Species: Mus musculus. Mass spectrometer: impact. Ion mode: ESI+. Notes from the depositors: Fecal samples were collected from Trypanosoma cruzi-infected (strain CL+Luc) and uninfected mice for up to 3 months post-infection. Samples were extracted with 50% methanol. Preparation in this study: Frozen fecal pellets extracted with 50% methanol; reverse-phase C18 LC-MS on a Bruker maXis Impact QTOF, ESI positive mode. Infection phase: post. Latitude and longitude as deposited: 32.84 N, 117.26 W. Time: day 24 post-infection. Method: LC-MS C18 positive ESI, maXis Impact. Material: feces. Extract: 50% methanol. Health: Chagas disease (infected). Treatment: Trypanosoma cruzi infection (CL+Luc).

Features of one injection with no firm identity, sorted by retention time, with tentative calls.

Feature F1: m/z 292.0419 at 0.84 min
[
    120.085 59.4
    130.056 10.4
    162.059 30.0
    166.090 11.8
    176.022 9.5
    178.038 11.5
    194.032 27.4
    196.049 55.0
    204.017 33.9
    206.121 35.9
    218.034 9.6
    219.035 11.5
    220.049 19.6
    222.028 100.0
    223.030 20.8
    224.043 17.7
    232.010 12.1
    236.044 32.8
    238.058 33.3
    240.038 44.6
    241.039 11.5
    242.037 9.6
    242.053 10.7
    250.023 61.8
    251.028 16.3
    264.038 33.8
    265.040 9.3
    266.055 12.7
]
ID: Likely metal adduct ion. Estimated probability 0.63.

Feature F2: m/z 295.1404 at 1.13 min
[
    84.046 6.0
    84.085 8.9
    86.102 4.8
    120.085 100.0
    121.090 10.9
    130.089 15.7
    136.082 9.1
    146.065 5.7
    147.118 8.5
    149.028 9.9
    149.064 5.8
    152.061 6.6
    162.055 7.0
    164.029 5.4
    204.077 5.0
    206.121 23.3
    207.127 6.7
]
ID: No annotation.

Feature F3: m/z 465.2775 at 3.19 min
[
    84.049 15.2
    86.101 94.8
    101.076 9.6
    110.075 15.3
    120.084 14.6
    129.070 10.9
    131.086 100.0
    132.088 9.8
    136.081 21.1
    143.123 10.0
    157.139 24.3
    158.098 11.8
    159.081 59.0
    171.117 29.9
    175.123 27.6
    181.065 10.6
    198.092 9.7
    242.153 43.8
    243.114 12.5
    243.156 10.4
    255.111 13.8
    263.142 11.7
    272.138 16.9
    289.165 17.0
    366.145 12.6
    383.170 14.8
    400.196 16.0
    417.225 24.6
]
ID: Unassigned.

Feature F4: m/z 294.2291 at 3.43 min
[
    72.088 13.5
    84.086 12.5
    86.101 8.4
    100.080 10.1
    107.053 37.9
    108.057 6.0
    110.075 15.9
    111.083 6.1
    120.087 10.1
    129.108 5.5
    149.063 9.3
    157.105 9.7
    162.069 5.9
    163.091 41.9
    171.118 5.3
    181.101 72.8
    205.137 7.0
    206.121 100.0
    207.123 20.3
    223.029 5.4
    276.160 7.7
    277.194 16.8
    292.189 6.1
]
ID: No annotation.

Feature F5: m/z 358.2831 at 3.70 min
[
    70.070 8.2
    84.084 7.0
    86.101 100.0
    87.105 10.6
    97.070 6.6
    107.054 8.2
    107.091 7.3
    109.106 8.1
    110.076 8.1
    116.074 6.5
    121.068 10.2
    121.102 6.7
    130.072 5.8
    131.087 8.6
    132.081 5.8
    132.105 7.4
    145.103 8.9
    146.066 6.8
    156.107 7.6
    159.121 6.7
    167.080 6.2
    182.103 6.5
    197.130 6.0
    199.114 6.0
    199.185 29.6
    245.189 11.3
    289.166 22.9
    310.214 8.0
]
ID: Unassigned.

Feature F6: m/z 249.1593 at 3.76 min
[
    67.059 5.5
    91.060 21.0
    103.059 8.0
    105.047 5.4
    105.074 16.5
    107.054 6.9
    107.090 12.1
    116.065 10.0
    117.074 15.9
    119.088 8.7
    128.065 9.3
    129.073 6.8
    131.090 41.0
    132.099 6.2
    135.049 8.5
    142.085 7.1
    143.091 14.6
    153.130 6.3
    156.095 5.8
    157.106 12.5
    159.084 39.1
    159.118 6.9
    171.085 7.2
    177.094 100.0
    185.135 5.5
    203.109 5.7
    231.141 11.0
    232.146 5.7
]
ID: No confident match or formula.

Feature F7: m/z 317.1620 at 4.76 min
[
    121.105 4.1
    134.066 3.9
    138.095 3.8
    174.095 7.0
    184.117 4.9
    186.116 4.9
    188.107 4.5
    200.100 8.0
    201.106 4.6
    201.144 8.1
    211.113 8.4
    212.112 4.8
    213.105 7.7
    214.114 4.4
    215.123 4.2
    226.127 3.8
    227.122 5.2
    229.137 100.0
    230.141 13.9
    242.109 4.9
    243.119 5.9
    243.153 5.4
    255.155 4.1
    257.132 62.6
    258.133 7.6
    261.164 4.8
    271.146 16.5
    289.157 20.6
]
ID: Candidate ion formulas, none certain: C16H21N4O3+ 0.33.

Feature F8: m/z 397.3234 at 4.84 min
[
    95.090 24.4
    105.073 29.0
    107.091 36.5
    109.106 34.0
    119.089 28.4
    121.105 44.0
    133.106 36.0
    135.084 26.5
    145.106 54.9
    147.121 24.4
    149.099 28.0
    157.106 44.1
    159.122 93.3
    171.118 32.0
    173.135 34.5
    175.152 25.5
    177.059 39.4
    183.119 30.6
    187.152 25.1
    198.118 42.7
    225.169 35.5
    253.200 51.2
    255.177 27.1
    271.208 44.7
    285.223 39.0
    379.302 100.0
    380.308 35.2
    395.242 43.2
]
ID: Not annotated.
